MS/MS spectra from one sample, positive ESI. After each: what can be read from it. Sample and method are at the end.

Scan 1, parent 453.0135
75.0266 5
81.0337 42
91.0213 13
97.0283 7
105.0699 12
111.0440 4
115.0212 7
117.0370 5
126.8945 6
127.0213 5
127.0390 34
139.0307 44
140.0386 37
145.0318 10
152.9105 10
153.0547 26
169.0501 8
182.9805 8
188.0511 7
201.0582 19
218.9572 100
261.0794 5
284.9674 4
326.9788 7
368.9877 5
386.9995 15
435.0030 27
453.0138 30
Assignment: Neutral losses: H2O to 435.0030. Small ions: 153.0547 C8H9O3+, 127.0390 C6H7O3+, 105.0699 C8H9+, 97.0283 C5H5O2+, 81.0337 C5H5O+. Formula: undetermined. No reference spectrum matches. Observed at 5.4 min.

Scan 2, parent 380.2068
171.1167 16 C13H15+
173.0963 14 C12H13O+
199.1124 12 C14H15O+
215.1070 8 C14H15O2+
239.1432 14 C17H19O+
257.1172 13
257.1540 8 C17H21O2+
271.1331 18 C17H19O3+
281.1535 28 C19H21O2+ (CH9NO4 lost)
285.1487 14 C18H21O3+ (C2H9NO3 lost)
289.1444 8 C17H21O4+ (C3H9NO2 lost)
299.1273 30 C18H19O4+ (C2H11NO2 lost)
299.1643 39 C19H23O3+ (CH7NO3 lost)
309.1143 10
309.1484 16 C20H21O3+ (H9NO3 lost)
317.1385 50 C18H21O5+ (C2H9NO lost)
317.1755 33 C19H25O4+ (CH5NO2 lost)
327.1225 23
327.1594 58 C20H23O4+ (2 H2O + NH3 lost)
344.1541 19
344.1902 15
345.1331 87
345.1705 86 C20H25O5+ (H2O + NH3 lost)
362.1597 26
362.1984 17
363.1435 100
363.1816 67
380.2108 44 precursor
Assignment: Likely formula C20H26O6 ([M+NH4]+, ion C20H30NO6+). Observed at 5.4 min.

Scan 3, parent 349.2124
119.0854 2
133.1012 2
145.1008 2
147.0915 23 C9H11N2+
157.1011 2
161.0959 2
173.0957 2
185.1325 2
187.1112 3
197.1330 3
199.1115 2
225.1275 3
239.1430 3
243.1380 5 C16H19O2+
257.1536 4
267.1383 4
271.1328 3
281.1493 100 C14H21N2O4+ (C5H8 lost)
285.1488 6 C18H21O3+ (CH8N2O lost)
289.1438 2
295.1317 2
303.1573 4
313.1431 5
313.1794 3
331.1165 2
331.1549 11
332.1200 2
349.2120 85 precursor
Assignment: Ion formula probably C19H29N2O4+. Observed at 5.3 min.

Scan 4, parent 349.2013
95.0855 19 C7H11+
107.0854 19 C8H11+
119.0856 20 C9H11+
131.0856 19 C10H11+
157.1013 21 C12H13+
159.1167 19 C12H15+
169.1012 20 C13H13+
171.1172 25 C13H15+
173.0957 27 C12H13O+
183.1171 21 C14H15+
197.1323 22 C15H17+
211.1115 23
215.1070 24 C14H15O2+
215.1436 20 C15H19O+
225.1283 19
239.1427 20 C17H19O+
243.1382 35 C16H19O2+
257.1529 33 C17H21O2+ (C3H8O3 lost)
267.1385 25 C18H19O2+ (C2H10O3 lost)
267.1742 100 C19H23O+ (CH6O4 lost)
285.1483 55 C18H21O3+ (C2H8O2 lost)
285.1844 68 C19H25O2+ (CH2O2 + H2O lost)
303.1590 40 C18H23O4+ (C2H6O lost)
313.1428 32
313.1797 54 C20H25O3+ (2 H2O lost)
331.1541 89
331.1911 35 C20H27O4+ (H2O lost)
349.2020 96 precursor
Assignment: Likely formula C20H28O5 ([M+H]+, ion C20H29O5+). Observed at 5.8 min.

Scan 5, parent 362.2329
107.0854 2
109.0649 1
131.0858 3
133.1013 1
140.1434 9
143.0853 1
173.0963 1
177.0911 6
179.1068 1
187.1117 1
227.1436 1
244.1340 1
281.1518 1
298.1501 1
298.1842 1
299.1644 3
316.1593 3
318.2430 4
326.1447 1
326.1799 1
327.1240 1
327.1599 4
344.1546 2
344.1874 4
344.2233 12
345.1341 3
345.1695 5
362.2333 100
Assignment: Likely formula C21H31NO4 ([M+H]+, ion C21H32NO4+). Observed at 5.7 min.

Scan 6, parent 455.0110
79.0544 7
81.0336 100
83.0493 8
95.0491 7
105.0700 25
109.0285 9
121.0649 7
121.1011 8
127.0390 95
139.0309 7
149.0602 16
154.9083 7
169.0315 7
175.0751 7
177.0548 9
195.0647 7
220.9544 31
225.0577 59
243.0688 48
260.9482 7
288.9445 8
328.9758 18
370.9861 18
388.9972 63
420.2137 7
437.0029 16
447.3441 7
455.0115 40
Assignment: Small ions: 127.0390 C6H7O3+, 121.1011 C9H13+, 121.0649 C8H9O+, 109.0285 C6H5O2+, 105.0700 C8H9+, 95.0491 C6H7O+, 83.0493 C5H7O+, 81.0336 C5H5O+, 79.0544 C6H7+. Formula: undetermined. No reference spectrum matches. Observed at 5.6 min.

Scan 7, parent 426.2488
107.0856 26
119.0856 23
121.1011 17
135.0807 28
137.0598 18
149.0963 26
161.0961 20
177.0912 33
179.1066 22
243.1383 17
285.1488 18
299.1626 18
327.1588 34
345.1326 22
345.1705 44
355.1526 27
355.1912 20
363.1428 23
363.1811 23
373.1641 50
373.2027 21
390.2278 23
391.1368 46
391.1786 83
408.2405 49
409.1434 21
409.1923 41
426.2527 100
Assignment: Neutral losses: 2 H2O to 390.2278. Small ions: 149.0963 C10H13O+, 137.0598 C8H9O2+, 135.0807 C9H11O+, 121.1011 C9H13+, 119.0856 C9H11+, 107.0856 C8H11+. Formula: undetermined. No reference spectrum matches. Observed at 5.4 min.

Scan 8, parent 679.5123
83.0856 4 C6H11+
100.1120 40 C6H14N+
111.0440 4 C6H7O2+
127.0865 3 C6H11N2O+
128.0705 6 C6H10NO2+
139.0865 6 C7H11N2O+
140.0705 3 C7H10NO2+
182.1539 16 C11H20NO+
192.1381 1
209.1648 42 C12H21N2O+
210.1488 47 C12H20NO2+
226.1914 8 C12H24N3O+
227.1755 4 C12H23N2O2+
228.1594 5 C12H22NO3+
309.2527 3
326.2799 9 C18H36N3O2+
335.2435 1
336.2278 9 C18H30N3O3+
337.2121 3 C18H29N2O4+
343.3070 3 C18H39N4O2+
435.3327 6 C24H43N4O3+
436.3171 3 C24H42N3O4+
452.3593 7 C24H46N5O3+
453.3428 2 C24H45N4O4+
552.4483 3 C30H58N5O4+
562.3959 1
661.5011 16 C36H65N6O5+ (H2O lost)
679.5117 100 precursor
Assignment: [M+H]+ of C36H66N6O6; a weak lead is O=C1CCCCC(=O)NCCCCCCNC(=O)CCCCC(=O)NCCCCCCNC(=O)CCCCC(=O)NCCCCCCN1 or something close to it. Class: Lactams. Observed at 5.4 min.
Ranked candidates for C36H66N6O6 [M+H]+: O=C1CCCCC(=O)NCCCCCCNC(=O)CCCCC(=O)NCCCCCCNC(=O)CCCCC(=O)NCCCCCCN1, p=0.35 | other, p=0.65

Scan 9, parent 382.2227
133.1011 12 C10H13+
157.1013 11 C12H13+
171.1169 12 C13H15+
219.1381 74 C14H19O2+
231.1381 12 C15H19O2+
255.1378 19 C17H19O2+
257.1540 17 C17H21O2+
259.1334 10
273.1479 21 C17H21O3+
283.1366 23
283.1633 23
287.1273 12 C17H19O4+ (C3H13NO2 lost)
301.1429 51 C18H21O4+ (C2H11NO2 lost)
301.1795 36 C19H25O3+ (CH7NO3 lost)
303.1598 12 C18H23O4+ (C2H9NO2 lost)
305.1375 13 C17H21O5+ (C3H11NO lost)
311.1271 11
311.1642 13 C20H23O3+ (H9NO3 lost)
319.1537 37 C18H23O5+ (C2H9NO lost)
319.1906 27 C19H27O4+ (CH5NO2 lost)
329.1381 39
329.1751 36 C20H25O4+ (2 H2O + NH3 lost)
347.1487 80
347.1861 55 C20H27O5+ (H2O + NH3 lost)
364.1792 12
364.2472 11
365.1594 100
365.1974 24
Assignment: Likely formula C20H28O6 ([M+NH4]+, ion C20H32NO6+). Observed at 5.8 min.

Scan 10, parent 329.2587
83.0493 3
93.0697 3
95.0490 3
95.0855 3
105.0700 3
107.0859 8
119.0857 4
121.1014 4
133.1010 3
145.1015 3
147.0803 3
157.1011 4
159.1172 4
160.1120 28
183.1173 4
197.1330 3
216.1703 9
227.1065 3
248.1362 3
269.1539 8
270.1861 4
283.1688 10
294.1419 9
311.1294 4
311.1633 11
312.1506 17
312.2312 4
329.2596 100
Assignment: Neutral losses: NH3 to 312.2312, C3H9N to 270.1861. Small ions: 160.1120 C11H14N+, 159.1172 C12H15+, 157.1011 C12H13+, 145.1015 C11H13+, 133.1010 C10H13+, 121.1014 C9H13+, 119.0857 C9H11+, 107.0859 C8H11+, 105.0700 C8H9+, 95.0855 C7H11+, 95.0490 C6H7O+, 93.0697 C7H9+, 83.0493 C5H7O+. Formula: undetermined. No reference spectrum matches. Observed at 5.7 min.

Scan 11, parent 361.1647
95.0493 4 C6H7O+
105.0698 8 C8H9+
107.0858 6 C8H11+
109.0650 4 C7H9O+
119.0854 9 C9H11+
135.0803 7 C9H11O+
143.0856 4 C11H11+
147.0799 7 C10H11O+
157.1016 9 C12H13+
161.0963 4 C11H13O+
171.1169 4 C13H15+
209.1323 8 C16H17+
213.1265 6 C15H17O+
255.1388 8 C17H19O2+
269.1537 8 C18H21O2+ (C2H4O4 lost)
273.1226 6
273.1512 6
283.1374 10
283.1704 4
297.1487 15 C19H21O3+ (CH2O2 + H2O lost)
301.1468 4
315.1594 13 C19H23O4+ (CH2O2 lost)
325.1438 7 C20H21O4+ (2 H2O lost)
325.1798 10
343.1174 4
343.1561 33
343.1940 9
361.1651 100 precursor
Assignment: Likely formula C20H24O6 ([M+H]+, ion C20H25O6+). Observed at 5.4 min.

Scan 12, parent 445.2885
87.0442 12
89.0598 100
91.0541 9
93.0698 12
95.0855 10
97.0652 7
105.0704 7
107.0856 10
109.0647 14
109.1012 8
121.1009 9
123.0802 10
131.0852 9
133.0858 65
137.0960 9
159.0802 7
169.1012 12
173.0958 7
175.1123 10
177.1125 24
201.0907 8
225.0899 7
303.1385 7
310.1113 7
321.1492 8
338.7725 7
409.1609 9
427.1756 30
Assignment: Small ions: 169.1012 C13H13+, 137.0960 C9H13O+, 133.0858 C6H13O3+, 131.0852 C10H11+, 123.0802 C8H11O+, 121.1009 C9H13+, 109.1012 C8H13+, 109.0647 C7H9O+, 107.0856 C8H11+, 105.0704 C8H9+, 97.0652 C6H9O+, 95.0855 C7H11+, 93.0698 C7H9+, 91.0541 C7H7+, 89.0598 C4H9O2+, 87.0442 C4H7O2+. Commonly read as 133.0858 (polyethylene glycol unit), 89.0598 (polyethylene glycol unit), though other structures fit. Formula: undetermined. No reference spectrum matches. Observed at 5.3 min.

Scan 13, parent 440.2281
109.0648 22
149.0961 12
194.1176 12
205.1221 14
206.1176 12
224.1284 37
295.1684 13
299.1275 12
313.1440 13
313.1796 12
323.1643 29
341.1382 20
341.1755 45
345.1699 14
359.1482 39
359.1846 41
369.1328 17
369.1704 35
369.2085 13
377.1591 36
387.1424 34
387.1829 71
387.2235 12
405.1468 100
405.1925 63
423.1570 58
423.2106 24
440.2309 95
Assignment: Small ions: 149.0961 C10H13O+, 109.0648 C7H9O+. Formula: undetermined. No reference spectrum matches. Observed at 5.3 min.

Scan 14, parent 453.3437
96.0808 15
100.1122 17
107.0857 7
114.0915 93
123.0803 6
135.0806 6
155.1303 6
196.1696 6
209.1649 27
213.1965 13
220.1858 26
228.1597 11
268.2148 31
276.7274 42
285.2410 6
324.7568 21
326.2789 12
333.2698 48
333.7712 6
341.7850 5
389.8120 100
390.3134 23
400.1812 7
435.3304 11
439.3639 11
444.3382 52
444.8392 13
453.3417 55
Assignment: Likely formula C24H44N4O4 ([M+H]+, ion C24H45N4O4+). Much of the strong signal is not assigned to this ion. Observed at 5.7 min.

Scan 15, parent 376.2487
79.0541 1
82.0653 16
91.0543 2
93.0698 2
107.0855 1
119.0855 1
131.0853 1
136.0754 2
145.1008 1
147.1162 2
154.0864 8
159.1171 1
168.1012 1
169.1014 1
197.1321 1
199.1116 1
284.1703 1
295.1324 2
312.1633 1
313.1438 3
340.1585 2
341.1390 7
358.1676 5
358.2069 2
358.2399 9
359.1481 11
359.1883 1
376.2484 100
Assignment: Ion formula probably C22H34NO4+. Another ion of the same compound would help confirm this. Observed at 5.7 min.

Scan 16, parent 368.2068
161.0958 12 C11H13O+
171.1169 12 C13H15+
187.1120 10 C13H15O+
199.1475 11 C15H19+
203.1062 10 C13H15O2+
213.1277 12
215.1072 11
227.1083 11
227.1428 11 C16H19O+
231.1380 11 C15H19O2+
243.1371 19 C16H19O2+
259.1325 20 C16H19O3+
269.1172 12 C17H17O3+ (C2H13NO3 lost)
269.1537 31 C18H21O2+ (CH9NO4 lost)
273.1480 14 C17H21O3+ (C2H9NO3 lost)
287.1276 38 C17H19O4+ (C2H11NO2 lost)
287.1640 34 C18H23O3+ (CH7NO3 lost)
297.1484 20 C19H21O3+ (H9NO3 lost)
305.1380 39 C17H21O5+ (C2H9NO lost)
305.1745 22 C18H25O4+ (CH5NO2 lost)
315.1220 32
315.1586 66 C19H23O4+ (2 H2O + NH3 lost)
333.1326 88
333.1698 74 C19H25O5+ (H2O + NH3 lost)
350.1632 13
351.1437 100
351.1819 62
368.2091 21 precursor
Assignment: Likely formula C19H26O6 ([M+NH4]+, ion C19H30NO6+). Observed at 5.4 min.

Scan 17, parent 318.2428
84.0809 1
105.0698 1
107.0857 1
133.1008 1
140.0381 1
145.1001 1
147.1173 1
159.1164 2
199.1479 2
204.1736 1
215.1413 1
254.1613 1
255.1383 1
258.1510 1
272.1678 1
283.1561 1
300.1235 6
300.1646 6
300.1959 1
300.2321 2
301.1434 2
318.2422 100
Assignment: Ion formula C20H32NO2+; adduct and structure open. Observed at 5.7 min.

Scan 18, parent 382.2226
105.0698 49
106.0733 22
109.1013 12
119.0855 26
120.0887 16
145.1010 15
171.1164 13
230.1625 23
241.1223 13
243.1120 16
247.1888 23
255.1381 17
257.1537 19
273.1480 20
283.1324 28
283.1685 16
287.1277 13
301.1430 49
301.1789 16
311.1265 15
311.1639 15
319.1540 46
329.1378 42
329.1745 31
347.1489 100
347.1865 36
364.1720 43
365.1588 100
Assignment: Likely formula C20H28O6 ([M+NH4]+, ion C20H32NO6+). Observed at 5.4 min.

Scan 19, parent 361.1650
95.0858 6 C7H11+
107.0857 7 C8H11+
133.1011 4 C10H13+
143.0860 6 C11H11+
147.0811 4 C10H11O+
157.1016 8 C12H13+
169.1012 6 C13H13+
171.1171 6 C13H15+
173.0960 7 C12H13O+
183.1172 6 C14H15+
195.1169 7 C15H15+
213.1275 8 C15H17O+
217.1228 6 C14H17O2+
227.1437 8 C16H19O+
237.1287 5
241.1586 6 C17H21O+
255.1388 9 C17H19O2+
269.1542 7 C18H21O2+ (C2H4O4 lost)
297.1484 12 C19H21O3+ (CH2O2 + H2O lost)
297.1838 6
299.1620 4
315.1595 17 C19H23O4+ (CH2O2 lost)
317.1738 4 C19H25O4+ (CO2 lost)
325.1457 11
325.1801 10
343.1545 31 C20H23O5+ (H2O lost)
343.1925 14
361.1632 100 precursor
Assignment: Likely formula C20H24O6 ([M+H]+, ion C20H25O6+). Observed at 5.8 min.

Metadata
Source given for the study: environmental samples
MS platform: Q Exactive
Preparation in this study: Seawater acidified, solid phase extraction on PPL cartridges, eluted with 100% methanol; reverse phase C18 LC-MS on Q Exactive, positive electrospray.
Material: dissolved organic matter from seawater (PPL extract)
Extract: solid phase extraction (PPL), methanol
Method: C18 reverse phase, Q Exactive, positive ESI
Data set: Lab ETNP 2017 and 2018
Tags: DOM, marine metabolomes
